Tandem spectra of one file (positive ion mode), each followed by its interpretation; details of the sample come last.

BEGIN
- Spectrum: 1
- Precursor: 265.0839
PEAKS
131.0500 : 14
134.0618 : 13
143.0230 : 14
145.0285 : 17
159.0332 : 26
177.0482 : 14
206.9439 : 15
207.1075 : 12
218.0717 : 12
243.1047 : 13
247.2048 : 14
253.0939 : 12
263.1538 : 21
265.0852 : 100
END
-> Composition C15H14NaO3+; not identified further. This ion alone may not settle the call. Retention time: 324 s.

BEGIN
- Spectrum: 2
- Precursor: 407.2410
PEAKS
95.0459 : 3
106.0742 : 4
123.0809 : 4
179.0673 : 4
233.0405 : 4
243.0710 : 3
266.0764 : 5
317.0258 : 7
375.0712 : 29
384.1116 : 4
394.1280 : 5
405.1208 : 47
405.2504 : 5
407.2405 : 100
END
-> Fragments with one fitting formula: 123.0809 C8H11O+. Retention time: 324 s.

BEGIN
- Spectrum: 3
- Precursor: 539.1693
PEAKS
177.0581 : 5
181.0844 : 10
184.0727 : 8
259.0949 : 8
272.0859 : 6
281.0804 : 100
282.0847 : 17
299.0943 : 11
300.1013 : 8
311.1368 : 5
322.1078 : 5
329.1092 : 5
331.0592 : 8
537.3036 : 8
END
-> Best ion formula, uncertain: C30H28NaO8+. Retention time: 324 s.
Fragment ions: 181.0844 C8H14NaO3+; 281.0804 C17H13O4+

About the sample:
Organism or sample type: Citrus sinensis
MS platform: maXis 4G
Study design: Leaf tissue of sweet orange trees from orchards was profiled by untargeted metabolomics. Trees include huanglongbing (greening) affected trees and survivor trees with modest decline.
Preparation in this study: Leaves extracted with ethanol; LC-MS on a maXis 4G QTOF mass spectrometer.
Method: maXis 4G LC-MS
Extract: ethanol
Material: leaf
Title: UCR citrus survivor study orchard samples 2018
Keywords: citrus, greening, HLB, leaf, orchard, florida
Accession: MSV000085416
